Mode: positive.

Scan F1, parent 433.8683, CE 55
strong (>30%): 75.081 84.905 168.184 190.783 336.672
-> Likely inorganic or metal-containing ion. (p = 0.65). It comes off at 1820 s.

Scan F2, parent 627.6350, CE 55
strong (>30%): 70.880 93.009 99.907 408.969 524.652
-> Likely inorganic or metal-containing ion. (p = 0.65). It comes off at 1828 s.

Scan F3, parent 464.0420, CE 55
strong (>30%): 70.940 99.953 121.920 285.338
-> Likely inorganic or metal-containing ion. (p = 0.65). It comes off at 1831 s.

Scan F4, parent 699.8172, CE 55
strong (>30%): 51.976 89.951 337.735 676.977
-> Likely inorganic or metal-containing ion. (p = 0.65). It comes off at 1850 s.

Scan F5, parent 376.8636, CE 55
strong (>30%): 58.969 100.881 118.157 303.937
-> Likely inorganic or metal-containing ion. (p = 0.65). It comes off at 1866 s.

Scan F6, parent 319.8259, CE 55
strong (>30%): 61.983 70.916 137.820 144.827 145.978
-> Likely inorganic or metal-containing ion. (p = 0.65). It comes off at 1876 s.

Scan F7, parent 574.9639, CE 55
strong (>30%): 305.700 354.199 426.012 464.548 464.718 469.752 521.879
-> Likely inorganic or metal-containing ion. (p = 0.65). It comes off at 1885 s.

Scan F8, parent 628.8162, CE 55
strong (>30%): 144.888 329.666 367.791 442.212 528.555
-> Likely inorganic or metal-containing ion. (p = 0.65). It comes off at 1908 s.

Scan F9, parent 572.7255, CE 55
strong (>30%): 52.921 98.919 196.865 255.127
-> Likely inorganic or metal-containing ion. (p = 0.65). It comes off at 1914 s.

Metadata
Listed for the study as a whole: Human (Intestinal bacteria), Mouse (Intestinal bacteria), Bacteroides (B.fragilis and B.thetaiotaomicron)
Instrument: Thermo Q-Exactive HF
Study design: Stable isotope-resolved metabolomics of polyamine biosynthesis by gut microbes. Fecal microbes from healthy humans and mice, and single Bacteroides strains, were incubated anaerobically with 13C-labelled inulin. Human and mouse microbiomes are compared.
This injection: time: 24 h; method: Fmoc-derivatization-LC-HRMS; treatment: 13C-labelled inulin tracer; material: culture medium supernatant
Title: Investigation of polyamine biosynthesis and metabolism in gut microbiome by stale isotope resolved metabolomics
